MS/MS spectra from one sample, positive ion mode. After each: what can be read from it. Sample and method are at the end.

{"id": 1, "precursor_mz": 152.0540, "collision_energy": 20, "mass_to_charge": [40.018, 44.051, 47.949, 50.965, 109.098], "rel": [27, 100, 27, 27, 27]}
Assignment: Ion formula C4H10NO5+; adduct and structure open. This scan alone may not settle the call. Much of the strong signal is not assigned to this ion. Retention 4.4 min.

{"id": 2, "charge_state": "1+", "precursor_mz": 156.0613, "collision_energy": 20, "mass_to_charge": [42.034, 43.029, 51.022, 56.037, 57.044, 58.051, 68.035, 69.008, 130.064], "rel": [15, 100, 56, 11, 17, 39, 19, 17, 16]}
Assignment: By mass alone: 42.034 C2H4N+. Retention 4.4 min.

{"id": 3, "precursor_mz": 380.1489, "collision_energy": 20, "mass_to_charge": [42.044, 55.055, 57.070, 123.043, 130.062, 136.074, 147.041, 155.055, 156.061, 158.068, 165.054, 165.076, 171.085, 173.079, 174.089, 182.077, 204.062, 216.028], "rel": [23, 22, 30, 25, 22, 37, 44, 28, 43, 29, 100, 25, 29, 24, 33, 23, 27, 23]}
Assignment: By mass alone: 57.070 C4H9+, 55.055 C4H7+. Retention 4.4 min.

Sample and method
Sample origin: Homo sapiens
MS platform: Bruker TIMS tof MS
Preparation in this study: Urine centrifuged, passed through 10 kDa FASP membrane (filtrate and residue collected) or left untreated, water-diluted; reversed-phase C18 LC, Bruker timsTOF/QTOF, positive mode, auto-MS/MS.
Material: urine
Extract: untreated raw urine
This injection: chromatography: Reversed phase; Bruker Intensity Solo 1.8 C18-2 (2.1 × 100 mm 1.8 μm 90 Å); factor: Metabolite peak Area; sample source: Urine
Data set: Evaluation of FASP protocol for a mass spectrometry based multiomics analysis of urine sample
